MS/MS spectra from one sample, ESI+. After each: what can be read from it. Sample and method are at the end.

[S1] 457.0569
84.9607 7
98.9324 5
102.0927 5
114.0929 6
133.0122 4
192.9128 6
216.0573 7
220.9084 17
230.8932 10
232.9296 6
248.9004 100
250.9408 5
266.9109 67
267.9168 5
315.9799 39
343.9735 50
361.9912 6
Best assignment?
Likely inorganic or metal-containing ion. Estimated probability 0.65. It comes off at 1.1 min.

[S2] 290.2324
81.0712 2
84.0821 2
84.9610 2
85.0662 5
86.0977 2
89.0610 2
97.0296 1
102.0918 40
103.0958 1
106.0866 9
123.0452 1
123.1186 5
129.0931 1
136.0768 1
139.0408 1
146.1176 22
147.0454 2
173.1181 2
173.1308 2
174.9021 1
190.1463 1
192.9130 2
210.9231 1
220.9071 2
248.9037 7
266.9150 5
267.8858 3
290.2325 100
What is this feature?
Ion formula probably C15H32NO4+. Estimated probability 0.81. It comes off at 0.6 min.
Annotated peaks: 290.2325 C15H32NO4+ precursor; 173.1181 C9H17O3+

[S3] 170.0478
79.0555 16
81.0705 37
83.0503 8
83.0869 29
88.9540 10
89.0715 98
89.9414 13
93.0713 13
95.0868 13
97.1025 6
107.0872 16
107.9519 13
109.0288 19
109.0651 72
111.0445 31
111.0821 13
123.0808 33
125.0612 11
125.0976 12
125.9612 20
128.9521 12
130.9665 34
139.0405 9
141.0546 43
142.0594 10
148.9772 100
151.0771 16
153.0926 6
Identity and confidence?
Low-mass fragments fit 123.0808 C8H11O+, 109.0651 C7H9O+, 81.0705 C6H9+. It comes off at 1.1 min.

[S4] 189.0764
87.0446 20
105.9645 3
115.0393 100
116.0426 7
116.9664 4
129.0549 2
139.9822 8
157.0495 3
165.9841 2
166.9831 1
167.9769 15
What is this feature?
Likely formula C8H12O5 ([M+H]+, ion C8H13O5+). Estimated probability 0.87. It comes off at 1.5 min.
Annotated peaks: 115.0393 C5H7O3+ loss of C3H6O2; 87.0446 C4H7O2+

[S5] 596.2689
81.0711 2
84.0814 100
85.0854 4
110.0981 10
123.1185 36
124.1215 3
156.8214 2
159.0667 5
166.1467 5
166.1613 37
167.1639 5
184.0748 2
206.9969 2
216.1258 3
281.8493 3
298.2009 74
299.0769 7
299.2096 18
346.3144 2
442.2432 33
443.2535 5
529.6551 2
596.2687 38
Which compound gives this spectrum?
Ion formula probably C27H43NNaO12+. Another ion of the same compound would help confirm this. Estimated probability 0.76. It comes off at 3.2 min.
Annotated peaks: 596.2687 C27H43NNaO12+ precursor; 299.0769 C13H15O8+; 298.2009 C16H28NO4+; 84.0814 C5H10N+

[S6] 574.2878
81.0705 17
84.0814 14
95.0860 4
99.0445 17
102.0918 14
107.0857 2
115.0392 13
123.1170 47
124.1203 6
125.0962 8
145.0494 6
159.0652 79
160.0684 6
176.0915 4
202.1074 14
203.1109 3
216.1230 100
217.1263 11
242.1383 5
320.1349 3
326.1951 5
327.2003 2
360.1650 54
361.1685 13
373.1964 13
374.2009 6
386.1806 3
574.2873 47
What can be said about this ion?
Ion formula probably C27H44NO12+. Estimated probability 0.78. It comes off at 3.2 min.
Annotated peaks: 574.2873 C27H44NO12+ precursor; 360.1650 C16H26NO8+; 242.1383 C12H20NO4+; 216.1230 C10H18NO4+; 202.1074 C9H16NO4+; 176.0915 C7H14NO4+; 159.0652 C7H11O4+; 145.0494 C6H9O4+; 125.0962 C8H13O+; 115.0392 C5H7O3+; 102.0918 C5H12NO+; 99.0445 C5H7O2+; 84.0814 C5H10N+; 81.0705 C6H9+

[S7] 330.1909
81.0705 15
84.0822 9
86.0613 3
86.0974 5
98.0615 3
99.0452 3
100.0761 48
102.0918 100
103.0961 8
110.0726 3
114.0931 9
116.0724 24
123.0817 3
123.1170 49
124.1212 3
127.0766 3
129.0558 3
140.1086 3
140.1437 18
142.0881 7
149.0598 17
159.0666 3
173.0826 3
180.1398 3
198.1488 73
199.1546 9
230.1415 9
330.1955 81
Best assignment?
Mass differences fit C5H8O4 to 198.1488. Formula candidates: C16H28NO6+ 0.62. Assuming C16H28NO6+: main product ions: 198.1488 C11H20NO2+, 149.0598 C9H9O2+, 81.0705 C6H9+. It comes off at 2.4 min.

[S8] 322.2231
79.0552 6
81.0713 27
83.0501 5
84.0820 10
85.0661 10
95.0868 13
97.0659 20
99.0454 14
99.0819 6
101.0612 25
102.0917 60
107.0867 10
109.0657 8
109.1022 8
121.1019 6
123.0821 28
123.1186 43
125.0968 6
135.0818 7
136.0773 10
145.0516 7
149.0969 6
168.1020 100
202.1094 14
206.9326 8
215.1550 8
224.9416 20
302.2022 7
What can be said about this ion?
Ion formula probably C15H32NO6+. Another ion of the same compound would help confirm this. Estimated probability 0.84. It comes off at 2.8 min.
Annotated peaks: 168.1020 C9H14NO2+; 149.0969 C10H13O+; 125.0968 C8H13O+; 121.1019 C9H13+; 109.1022 C8H13+; 109.0657 C7H9O+; 107.0867 C8H11+; 102.0917 C5H12NO+; 97.0659 C6H9O+; 84.0820 C5H10N+; 83.0501 C5H7O+; 79.0552 C6H7+

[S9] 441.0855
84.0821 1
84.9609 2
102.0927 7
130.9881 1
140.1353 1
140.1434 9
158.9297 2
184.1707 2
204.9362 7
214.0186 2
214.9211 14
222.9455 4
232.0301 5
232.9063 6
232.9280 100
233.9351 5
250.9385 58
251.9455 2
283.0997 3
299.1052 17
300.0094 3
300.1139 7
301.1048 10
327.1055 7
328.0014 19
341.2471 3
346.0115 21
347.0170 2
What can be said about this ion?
Likely inorganic or metal-containing ion. Estimated probability 0.80. It comes off at 1.1 min.

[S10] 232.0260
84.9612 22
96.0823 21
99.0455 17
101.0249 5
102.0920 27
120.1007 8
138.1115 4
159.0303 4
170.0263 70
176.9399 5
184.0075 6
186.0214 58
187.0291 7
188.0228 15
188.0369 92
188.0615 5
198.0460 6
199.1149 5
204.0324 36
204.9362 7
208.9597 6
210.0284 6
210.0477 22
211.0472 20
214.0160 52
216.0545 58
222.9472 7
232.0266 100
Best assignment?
Mass differences fit H2O to 214.0160, CO to 204.0324, CO2 to 188.0369, CH2O2 to 186.0214. It comes off at 1.1 min.

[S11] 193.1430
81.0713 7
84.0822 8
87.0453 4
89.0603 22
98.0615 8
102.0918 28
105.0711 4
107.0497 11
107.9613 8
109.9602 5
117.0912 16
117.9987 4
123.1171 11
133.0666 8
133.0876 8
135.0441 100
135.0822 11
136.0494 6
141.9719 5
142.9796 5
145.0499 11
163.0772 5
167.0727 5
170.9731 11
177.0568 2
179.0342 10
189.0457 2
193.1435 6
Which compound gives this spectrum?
Ion formula probably C9H21O4+. This scan alone may not settle the call. Much of the strong signal is not assigned to this ion. It comes off at 1.9 min.

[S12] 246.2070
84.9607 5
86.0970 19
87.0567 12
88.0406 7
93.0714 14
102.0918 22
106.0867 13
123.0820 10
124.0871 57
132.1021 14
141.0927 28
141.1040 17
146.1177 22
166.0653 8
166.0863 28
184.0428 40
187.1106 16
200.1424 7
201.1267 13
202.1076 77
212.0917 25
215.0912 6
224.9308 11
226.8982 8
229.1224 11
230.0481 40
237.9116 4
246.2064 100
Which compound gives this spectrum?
Low-mass fragments fit 146.1177 C7H16NO2+, 132.1021 C6H14NO2+, 106.0867 C4H12NO2+, 102.0918 C5H12NO+, 86.0970 C5H12N+. Commonly read as 86.0970 (leucine or isoleucine immonium), though other structures fit. It comes off at 0.7 min.

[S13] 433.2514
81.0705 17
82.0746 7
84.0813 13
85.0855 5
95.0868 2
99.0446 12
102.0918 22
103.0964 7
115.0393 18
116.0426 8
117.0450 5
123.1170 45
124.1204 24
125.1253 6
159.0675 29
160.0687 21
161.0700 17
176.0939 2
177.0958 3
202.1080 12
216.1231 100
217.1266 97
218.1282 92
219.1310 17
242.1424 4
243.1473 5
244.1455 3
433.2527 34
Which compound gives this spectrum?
The ion at 217.1266 would be the monomer if this is a proton-bound dimer. Low-mass fragments fit 115.0393 C5H7O3+, 102.0918 C5H12NO+, 99.0446 C5H7O2+, 84.0813 C5H10N+, 81.0705 C6H9+. It comes off at 2.6 min.

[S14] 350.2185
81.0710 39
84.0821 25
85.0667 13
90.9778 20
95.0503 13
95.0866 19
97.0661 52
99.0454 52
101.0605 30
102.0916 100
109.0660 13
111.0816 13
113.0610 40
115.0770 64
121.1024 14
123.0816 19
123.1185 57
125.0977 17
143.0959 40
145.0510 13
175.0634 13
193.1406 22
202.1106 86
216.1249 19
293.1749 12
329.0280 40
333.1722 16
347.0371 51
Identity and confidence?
Ion formula probably C16H32NO7+. It comes off at 2.9 min.

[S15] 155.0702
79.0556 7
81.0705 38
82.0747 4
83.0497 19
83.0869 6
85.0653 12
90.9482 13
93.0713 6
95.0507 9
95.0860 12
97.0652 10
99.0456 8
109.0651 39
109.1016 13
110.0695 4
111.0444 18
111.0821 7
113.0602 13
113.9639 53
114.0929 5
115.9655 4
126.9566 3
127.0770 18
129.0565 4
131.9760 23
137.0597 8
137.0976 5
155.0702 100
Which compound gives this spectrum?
Ion formula C8H11O3+; adduct and structure open. Possibly formed in the source. Estimated probability 0.95. It comes off at 2.4 min.
Annotated peaks: 155.0702 C8H11O3+ precursor; 137.0597 C8H9O2+ loss of H2O; 113.0602 C6H9O2+ loss of C2H2O; 111.0444 C6H7O2+ loss of C2H4O; 109.0651 C7H9O+ loss of CH2O2; 97.0652 C6H9O+ loss of C2H2O2; 85.0653 C5H9O+ loss of C3H2O2; 83.0497 C5H7O+ loss of C3H4O2; 81.0705 C6H9+ loss of C2H2O3

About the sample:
Listed for the study as a whole: Homo sapiens, environmental samples
MS platform: Orbitrap (Q-Exactive)
Preparation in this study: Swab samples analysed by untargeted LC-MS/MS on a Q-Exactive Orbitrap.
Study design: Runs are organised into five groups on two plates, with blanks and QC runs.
Material: swab
MassIVE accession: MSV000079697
